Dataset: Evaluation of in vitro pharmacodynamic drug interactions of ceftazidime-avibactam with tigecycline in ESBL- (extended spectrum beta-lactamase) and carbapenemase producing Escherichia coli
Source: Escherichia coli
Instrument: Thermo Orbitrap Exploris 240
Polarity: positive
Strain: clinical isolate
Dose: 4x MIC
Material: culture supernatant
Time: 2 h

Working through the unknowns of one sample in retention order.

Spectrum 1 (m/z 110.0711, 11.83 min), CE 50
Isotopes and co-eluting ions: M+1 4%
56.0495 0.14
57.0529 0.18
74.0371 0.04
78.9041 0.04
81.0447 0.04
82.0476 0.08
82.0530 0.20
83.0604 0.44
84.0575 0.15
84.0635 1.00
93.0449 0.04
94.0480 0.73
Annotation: Composition C5H8N3+; not identified further. May be an in-source fragment. Much of the strong signal is not assigned to this ion.

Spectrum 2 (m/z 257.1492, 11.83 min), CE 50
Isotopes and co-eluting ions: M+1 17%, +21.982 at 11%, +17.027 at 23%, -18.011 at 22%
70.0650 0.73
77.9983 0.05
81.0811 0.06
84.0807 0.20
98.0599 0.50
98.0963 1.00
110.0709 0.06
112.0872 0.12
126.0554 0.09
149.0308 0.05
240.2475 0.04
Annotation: Ion C12H21N2O4+, likely [M+H]+ of C12H20N2O4; structure open. Confidence 0.76.
Peaks: 70.0650: C4H8N+; 77.9983: C4NO+; 84.0807: C5H10N+; 98.0599: C5H8NO+; 98.0963: C6H12N+; 126.0554: C6H8NO2+
Chance of each structure for C12H20N2O4 [M+H]+: CCC(C)C(NC(=O)C1CCCN1C=O)C(=O)O (in silico) (0.08); CC(C)CC(NC(=O)C1CCCN1C=O)C(=O)O (in silico) (0.07); other (0.85)

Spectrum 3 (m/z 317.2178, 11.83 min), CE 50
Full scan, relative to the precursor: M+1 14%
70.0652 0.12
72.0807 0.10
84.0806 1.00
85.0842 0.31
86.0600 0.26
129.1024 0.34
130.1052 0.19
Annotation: Ion C14H29N4O4+, likely [M+H]+ of C14H28N4O4; structure open. Confidence 0.73.
Peaks: 70.0652: C4H8N+; 72.0807: C4H10N+; 84.0806: C5H10N+; 86.0600: C4H8NO+; 129.1024: C6H13N2O+

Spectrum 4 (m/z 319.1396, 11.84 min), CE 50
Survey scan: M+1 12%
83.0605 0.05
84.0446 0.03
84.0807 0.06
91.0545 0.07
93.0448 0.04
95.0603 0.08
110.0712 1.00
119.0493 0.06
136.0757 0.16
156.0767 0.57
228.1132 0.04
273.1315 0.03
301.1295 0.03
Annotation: Likely YH dipeptide, NC(Cc1ccc(O)cc1)C(=O)NC(Cc1cnc[nH]1)C(=O)O or a close isomer (C15H18N4O4, [M+H]+). Likely class: Carboxylic acids and derivatives. Confidence 0.77.
Peaks: 83.0605: C4H7N2+; 84.0807: C5H10N+; 91.0545: C7H7+; 95.0603: C5H7N2+; 110.0712: C5H8N3+; 119.0493: C8H7O+; 136.0757: C8H10NO+; 156.0767: C6H10N3O2+; 228.1132: C13H14N3O+
Chance of each structure for C15H18N4O4 [M+H]+: YH dipeptide, NC(Cc1ccc(O)cc1)C(=O)NC(Cc1cnc[nH]1)C(=O)O (0.77); other (0.23)

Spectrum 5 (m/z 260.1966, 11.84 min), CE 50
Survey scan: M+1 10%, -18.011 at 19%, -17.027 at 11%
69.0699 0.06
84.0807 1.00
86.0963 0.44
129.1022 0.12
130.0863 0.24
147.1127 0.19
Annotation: Tentatively H-Lys-Leu-OH, CC(C)CC(NC(=O)C(N)CCCCN)C(=O)O or a related isomer (C12H25N3O3, [M+H]+). Likely class: Carboxylic acids and derivatives. Confidence 0.56.
Peaks: 69.0699: C5H9+; 84.0807: C5H10N+; 86.0963: C5H12N+; 129.1022: C6H13N2O+; 130.0863: C6H12NO2+; 147.1127: C6H15N2O2+
Chance of each structure for C12H25N3O3 [M+H]+: H-Lys-Leu-OH, CC(C)CC(NC(=O)C(N)CCCCN)C(=O)O (0.56); Lysyl-Isoleucine, CCC(C)C(NC(=O)C(N)CCCCN)C(=O)O (0.04); other (0.40)

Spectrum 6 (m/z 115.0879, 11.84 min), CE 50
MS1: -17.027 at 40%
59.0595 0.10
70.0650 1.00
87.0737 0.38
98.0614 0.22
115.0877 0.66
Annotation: Mass differences fit NH3 to 98.0614. Low-mass fragments fit 70.0650 C4H8N+. Possible markers: 70.0650 (proline immonium).

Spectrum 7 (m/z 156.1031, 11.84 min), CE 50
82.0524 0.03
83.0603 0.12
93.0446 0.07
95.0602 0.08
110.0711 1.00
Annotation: No confident match or formula. The spectrum may be mixed.

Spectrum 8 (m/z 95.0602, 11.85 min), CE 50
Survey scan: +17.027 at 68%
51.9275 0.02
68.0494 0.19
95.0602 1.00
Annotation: Ion C5H7N2+, likely [M+H]+ of C5H6N2; structure open. A better scan would help confirm this. Confidence 0.83.
Peaks: 68.0494: C4H6N+; 95.0602: C5H7N2+ (precursor)
Chance of each structure for C5H6N2 [M+H]+: 1-Vinylimidazole, C=Cn1ccnc1 (0.29); 3-Pyridinamine, Nc1cccnc1 (0.04); other (0.67)
